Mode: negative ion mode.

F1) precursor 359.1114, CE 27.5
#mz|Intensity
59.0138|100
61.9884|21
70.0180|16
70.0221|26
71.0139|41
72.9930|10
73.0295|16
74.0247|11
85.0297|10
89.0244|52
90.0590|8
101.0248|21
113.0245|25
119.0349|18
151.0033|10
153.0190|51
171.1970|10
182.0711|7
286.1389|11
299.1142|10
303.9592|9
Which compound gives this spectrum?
Low-mass fragments fit 113.0245 C5H5O3-, 101.0248 C4H5O3-, 89.0244 C3H5O3-, 85.0297 C4H5O2-, 74.0247 C2H4NO2-, 73.0295 C3H5O2-, 72.9930 C2HO3-, 71.0139 C3H3O2-, 59.0138 C2H3O2-. Commonly read as 113.0245 (hexuronic acid or hexose fragment), 89.0244 (lactate), though other structures fit. No confident formula. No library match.

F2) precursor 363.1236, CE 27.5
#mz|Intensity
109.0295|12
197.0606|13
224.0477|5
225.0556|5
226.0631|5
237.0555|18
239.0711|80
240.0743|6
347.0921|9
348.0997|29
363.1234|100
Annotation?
Likely formula C22H20O5 ([M-H]-, ion C22H19O5-).

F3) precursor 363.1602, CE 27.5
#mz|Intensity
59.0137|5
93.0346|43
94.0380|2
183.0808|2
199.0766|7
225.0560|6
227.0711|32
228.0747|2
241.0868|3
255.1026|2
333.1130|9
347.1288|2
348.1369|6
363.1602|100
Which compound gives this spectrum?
[M-H]- of C23H24O4; a weak lead is COc1cccc(CCc2cc(O)cc(OC)c2Cc2ccc(O)cc2)c1 or something close to it. Class: Stilbenes.
Peak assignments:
  m/z 363.1602 precursor
  m/z 348.1369 C22H20O4-•
  m/z 255.1026 C16H15O3- loss of C7H8O
  m/z 227.0711 C14H11O3- loss of C9H12O
  m/z 225.0560 C14H9O3- loss of C9H14O
  m/z 199.0766 C13H11O2- loss of C10H12O2
  m/z 93.0346 C6H5O-
  m/z 59.0137 C2H3O2-

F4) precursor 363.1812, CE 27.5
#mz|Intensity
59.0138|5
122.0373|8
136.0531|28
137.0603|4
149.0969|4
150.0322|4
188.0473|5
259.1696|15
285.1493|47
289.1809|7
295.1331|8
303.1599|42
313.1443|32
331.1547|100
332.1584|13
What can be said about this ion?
Composition C20H27O6-; not identified further.

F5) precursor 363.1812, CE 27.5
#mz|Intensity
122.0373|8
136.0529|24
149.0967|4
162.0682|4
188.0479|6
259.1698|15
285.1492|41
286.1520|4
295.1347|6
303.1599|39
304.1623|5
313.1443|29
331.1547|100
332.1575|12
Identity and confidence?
Composition C20H27O6-; not identified further.

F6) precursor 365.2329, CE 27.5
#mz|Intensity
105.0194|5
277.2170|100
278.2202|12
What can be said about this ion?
Likely formula C21H34O5 ([M-H]-, ion C21H33O5-).

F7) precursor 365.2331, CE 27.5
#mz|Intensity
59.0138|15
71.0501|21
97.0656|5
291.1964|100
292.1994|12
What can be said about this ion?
Composition C21H33O5-; not identified further.

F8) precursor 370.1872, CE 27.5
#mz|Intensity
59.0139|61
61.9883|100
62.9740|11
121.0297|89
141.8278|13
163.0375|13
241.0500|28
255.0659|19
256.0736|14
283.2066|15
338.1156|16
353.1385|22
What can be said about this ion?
Ion formula probably C18H28NO7-.
Peak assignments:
  m/z 121.0297 C7H5O2-
  m/z 59.0139 C2H3O2-

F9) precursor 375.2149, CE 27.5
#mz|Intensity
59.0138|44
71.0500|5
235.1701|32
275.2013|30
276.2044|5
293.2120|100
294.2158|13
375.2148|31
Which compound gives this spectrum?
Low-mass fragments fit 59.0138 C2H3O2-. No confident formula. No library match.

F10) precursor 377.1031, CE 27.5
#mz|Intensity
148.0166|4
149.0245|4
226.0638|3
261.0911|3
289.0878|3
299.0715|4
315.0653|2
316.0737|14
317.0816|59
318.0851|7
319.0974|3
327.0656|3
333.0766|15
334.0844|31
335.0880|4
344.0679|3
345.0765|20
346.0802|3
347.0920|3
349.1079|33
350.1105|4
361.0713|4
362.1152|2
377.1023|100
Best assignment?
Composition C22H17O6-; not identified further.

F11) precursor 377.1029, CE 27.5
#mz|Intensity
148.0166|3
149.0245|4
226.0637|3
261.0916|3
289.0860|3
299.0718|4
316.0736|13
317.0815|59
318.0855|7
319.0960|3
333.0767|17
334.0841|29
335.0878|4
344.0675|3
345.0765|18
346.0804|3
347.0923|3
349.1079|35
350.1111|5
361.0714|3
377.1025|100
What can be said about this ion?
Composition C22H17O6-; not identified further.

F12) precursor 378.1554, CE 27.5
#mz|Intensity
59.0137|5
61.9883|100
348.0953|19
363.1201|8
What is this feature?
Ion formula probably C19H24NO7-.
Peak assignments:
  m/z 59.0137 C2H3O2-

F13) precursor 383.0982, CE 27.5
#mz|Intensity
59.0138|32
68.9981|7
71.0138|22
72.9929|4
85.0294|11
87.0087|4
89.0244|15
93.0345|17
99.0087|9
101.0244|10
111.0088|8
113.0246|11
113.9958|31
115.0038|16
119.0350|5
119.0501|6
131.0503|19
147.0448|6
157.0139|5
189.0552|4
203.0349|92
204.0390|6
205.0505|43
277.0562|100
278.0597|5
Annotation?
Likely formula C17H20O10 ([M-H]-, ion C17H19O10-).
Peak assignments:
  m/z 205.0505 C11H9O4- loss of C6H10O6
  m/z 203.0349 C11H7O4- loss of C6H12O6
  m/z 157.0139 C6H5O5-
  m/z 147.0448 C9H7O2-
  m/z 131.0503 C9H7O-
  m/z 119.0501 C8H7O-
  m/z 119.0350 C4H7O4-
  m/z 115.0038 C4H3O4-
  m/z 113.9958 C4H2O4-•
  m/z 113.0246 C5H5O3-
  m/z 111.0088 C5H3O3-
  m/z 101.0244 C4H5O3-
  m/z 99.0087 C4H3O3-
  m/z 93.0345 C6H5O-
  m/z 89.0244 C3H5O3-
  m/z 87.0087 C3H3O3-
  m/z 85.0294 C4H5O2-
  m/z 72.9929 C2HO3-
  m/z 71.0138 C3H3O2-
  m/z 68.9981 C3HO2-
  m/z 59.0138 C2H3O2-

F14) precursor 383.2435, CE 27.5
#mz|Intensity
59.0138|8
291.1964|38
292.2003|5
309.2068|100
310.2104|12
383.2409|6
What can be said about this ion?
Composition C21H35O6-; not identified further.

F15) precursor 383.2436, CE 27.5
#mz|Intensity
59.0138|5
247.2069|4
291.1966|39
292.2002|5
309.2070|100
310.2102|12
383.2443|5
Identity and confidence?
Composition C21H35O6-; not identified further.

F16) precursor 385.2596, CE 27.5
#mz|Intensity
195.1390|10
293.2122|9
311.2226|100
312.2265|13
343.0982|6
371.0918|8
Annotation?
Composition C21H37O6-; not identified further.

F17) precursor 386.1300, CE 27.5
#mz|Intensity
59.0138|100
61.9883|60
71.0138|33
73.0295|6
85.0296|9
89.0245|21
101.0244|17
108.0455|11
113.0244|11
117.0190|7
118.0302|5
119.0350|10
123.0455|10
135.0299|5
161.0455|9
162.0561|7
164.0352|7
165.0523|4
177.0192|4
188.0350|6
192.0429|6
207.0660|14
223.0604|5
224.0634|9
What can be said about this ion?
Ion formula probably C13H24NO12-.
Peak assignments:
  m/z 207.0660 C11H11O4- loss of C2H13NO8
  m/z 188.0350 C10H6NO3- loss of C3H18O9
  m/z 177.0192 C9H5O4-
  m/z 164.0352 C8H6NO3-
  m/z 162.0561 C9H8NO2-
  m/z 161.0455 C6H9O5-
  m/z 135.0299 C4H7O5-
  m/z 123.0455 C7H7O2-
  m/z 119.0350 C4H7O4-
  m/z 118.0302 C7H4NO-
  m/z 117.0190 C4H5O4-
  m/z 113.0244 C5H5O3-
  m/z 108.0455 C6H6NO-
  m/z 101.0244 C4H5O3-
  m/z 89.0245 C3H5O3-
  m/z 85.0296 C4H5O2-
  m/z 73.0295 C3H5O2-
  m/z 71.0138 C3H3O2-
  m/z 59.0138 C2H3O2-

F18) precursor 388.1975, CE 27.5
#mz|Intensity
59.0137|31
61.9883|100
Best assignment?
Ion formula probably C18H30NO8-.
Peak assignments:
  m/z 59.0137 C2H3O2-

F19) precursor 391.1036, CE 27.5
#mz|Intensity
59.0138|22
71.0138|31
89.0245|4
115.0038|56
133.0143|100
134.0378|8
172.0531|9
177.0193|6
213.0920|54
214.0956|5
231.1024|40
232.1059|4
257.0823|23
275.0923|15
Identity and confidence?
Ion formula probably C19H19O9-.
Peak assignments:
  m/z 257.0823 C15H13O4- loss of C4H6O5
  m/z 213.0920 C14H13O2- loss of C5H6O7
  m/z 177.0193 C9H5O4-
  m/z 133.0143 C4H5O5-
  m/z 115.0038 C4H3O4-
  m/z 89.0245 C3H5O3-
  m/z 71.0138 C3H3O2-
  m/z 59.0138 C2H3O2-

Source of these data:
Organism listed for the study: Bletilla striata
Instrument: Q Exactive
Title: Reference metabolome of Bletilla striata, several tissues, redundant spectra removed
